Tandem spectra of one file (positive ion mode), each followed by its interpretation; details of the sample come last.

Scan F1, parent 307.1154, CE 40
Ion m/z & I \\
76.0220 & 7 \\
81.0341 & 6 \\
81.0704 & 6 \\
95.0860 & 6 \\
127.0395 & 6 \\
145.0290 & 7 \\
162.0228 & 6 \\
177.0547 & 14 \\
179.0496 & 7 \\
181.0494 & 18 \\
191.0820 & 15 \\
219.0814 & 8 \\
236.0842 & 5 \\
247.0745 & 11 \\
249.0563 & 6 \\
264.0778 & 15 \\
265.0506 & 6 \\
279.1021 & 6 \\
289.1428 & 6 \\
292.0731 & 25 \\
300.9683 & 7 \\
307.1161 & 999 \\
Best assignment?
Ion formula C14H20NaO6+; adduct and structure open. This ion alone may not settle the call. Elutes at 5.6 min.

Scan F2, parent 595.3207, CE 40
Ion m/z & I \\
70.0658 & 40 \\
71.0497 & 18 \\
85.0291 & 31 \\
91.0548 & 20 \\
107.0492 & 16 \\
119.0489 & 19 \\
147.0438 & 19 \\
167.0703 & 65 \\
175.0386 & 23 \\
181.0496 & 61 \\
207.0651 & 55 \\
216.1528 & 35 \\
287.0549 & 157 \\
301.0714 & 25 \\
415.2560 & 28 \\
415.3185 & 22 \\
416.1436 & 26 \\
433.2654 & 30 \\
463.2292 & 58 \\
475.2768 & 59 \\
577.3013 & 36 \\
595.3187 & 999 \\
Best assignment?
Small ions: 107.0492 C7H7O+, 91.0548 C7H7+, 85.0291 C4H5O2+, 71.0497 C4H7O+, 70.0658 C4H8N+. Elutes at 5.6 min.

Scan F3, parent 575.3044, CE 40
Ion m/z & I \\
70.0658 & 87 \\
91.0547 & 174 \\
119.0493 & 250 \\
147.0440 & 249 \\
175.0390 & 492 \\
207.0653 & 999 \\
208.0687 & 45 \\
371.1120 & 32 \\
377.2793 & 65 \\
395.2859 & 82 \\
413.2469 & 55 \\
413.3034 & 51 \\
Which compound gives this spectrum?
Small ions: 91.0547 C7H7+, 70.0658 C4H8N+. The spectrum may be mixed. Elutes at 5.6 min.

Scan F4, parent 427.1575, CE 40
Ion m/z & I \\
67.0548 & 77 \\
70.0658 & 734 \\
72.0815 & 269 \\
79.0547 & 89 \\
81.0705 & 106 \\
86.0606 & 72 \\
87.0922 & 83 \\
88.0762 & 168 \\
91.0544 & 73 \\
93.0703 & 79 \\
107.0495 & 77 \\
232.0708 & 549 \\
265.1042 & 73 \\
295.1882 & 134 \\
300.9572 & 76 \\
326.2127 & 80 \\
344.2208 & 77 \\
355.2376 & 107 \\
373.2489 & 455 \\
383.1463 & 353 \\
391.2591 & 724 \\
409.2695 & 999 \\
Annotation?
Small ions: 107.0495 C7H7O+, 93.0703 C7H9+, 91.0544 C7H7+, 88.0762 C4H10NO+, 87.0922 C4H11N2+, 86.0606 C4H8NO+, 81.0705 C6H9+, 79.0547 C6H7+, 72.0815 C4H10N+, 70.0658 C4H8N+, 67.0548 C5H7+. The spectrum may be mixed. Elutes at 5.6 min.

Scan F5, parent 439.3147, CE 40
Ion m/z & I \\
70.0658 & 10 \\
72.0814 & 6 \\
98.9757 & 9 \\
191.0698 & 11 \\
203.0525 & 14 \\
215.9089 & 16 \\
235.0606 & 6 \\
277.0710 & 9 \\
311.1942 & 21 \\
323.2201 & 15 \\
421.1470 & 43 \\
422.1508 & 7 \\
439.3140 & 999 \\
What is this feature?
Small ions: 72.0814 C4H10N+, 70.0658 C4H8N+. Elutes at 5.6 min.

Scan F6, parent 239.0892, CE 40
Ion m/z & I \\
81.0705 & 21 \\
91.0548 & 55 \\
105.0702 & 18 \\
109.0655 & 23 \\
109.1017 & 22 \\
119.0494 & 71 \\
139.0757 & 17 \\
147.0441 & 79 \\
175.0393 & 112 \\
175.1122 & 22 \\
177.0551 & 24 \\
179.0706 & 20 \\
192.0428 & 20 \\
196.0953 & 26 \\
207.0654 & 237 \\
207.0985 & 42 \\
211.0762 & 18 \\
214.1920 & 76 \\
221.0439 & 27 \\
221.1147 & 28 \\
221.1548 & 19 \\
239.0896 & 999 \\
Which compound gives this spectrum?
Tentative composition C10H16NaO5+. This spectrum alone may not be enough to confirm it. Elutes at 5.6 min.

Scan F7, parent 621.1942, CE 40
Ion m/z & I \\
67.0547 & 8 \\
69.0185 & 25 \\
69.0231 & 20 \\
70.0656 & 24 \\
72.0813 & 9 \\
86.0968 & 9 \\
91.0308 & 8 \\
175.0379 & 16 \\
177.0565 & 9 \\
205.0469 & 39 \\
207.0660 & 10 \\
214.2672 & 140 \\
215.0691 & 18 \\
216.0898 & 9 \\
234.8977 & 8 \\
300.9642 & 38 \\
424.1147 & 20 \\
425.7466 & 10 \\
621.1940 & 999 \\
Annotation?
Small ions: 86.0968 C5H12N+, 72.0813 C4H10N+, 70.0656 C4H8N+, 67.0547 C5H7+. Elutes at 5.6 min.

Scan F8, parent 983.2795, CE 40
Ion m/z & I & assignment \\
175.0397 & 34 &  \\
207.0677 & 33 &  \\
214.2180 & 105 &  \\
391.1004 & 35 &  \\
759.2103 & 999 & C34H40NaO18+ \\
760.2175 & 54 &  \\
983.2781 & 552 & C45H52NaO23+ (precursor) \\
What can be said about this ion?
Likely formula C45H52O23 ([M+Na]+, ion C45H52NaO23+). Elutes at 5.6 min.
Candidates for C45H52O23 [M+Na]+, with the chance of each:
29% COc1cc(C=CC(=O)OC2OC(COC3OC(CO)C(O)C(O)C3OC(=O)C=Cc3cc(OC)c(O)c(OC)c3)C(O)C(O)C2OC(=O)C=Cc2cc(OC)c(O)c(OC)c2)cc(OC)c1O
5% COc1cc(C=CC(=O)OCC2OC(OC3(CO)OC(CO)C(OC(=O)C=Cc4cc(OC)c(O)c(OC)c4)C3OC(=O)C=Cc3cc(OC)c(O)c(OC)c3)C(O)C(O)C2O)cc(OC)c1O
4% COc1cc(C=CC(=O)OCC2OC(OCC3OC(OC(=O)C=Cc4cc(OC)c(O)c(OC)c4)C(OC(=O)C=Cc4cc(OC)c(O)c(OC)c4)C(O)C3O)C(O)C(O)C2O)cc(OC)c1O
3% COc1cc(C=CC(=O)OCC2OC(OC3(CO)OC(COC(=O)C=Cc4cc(OC)c(O)c(OC)c4)C(O)C3OC(=O)C=Cc3cc(OC)c(O)c(OC)c3)C(O)C(O)C2O)cc(OC)c1O
59% something else

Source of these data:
Sample origin: Triticum aestivum
Instrument: Thermo Q Exactive HF-X Orbitrap
Material: grain
Extract: 80% methanol
Method: positive polarity, C18
Strain: Zhoumai 22
Sample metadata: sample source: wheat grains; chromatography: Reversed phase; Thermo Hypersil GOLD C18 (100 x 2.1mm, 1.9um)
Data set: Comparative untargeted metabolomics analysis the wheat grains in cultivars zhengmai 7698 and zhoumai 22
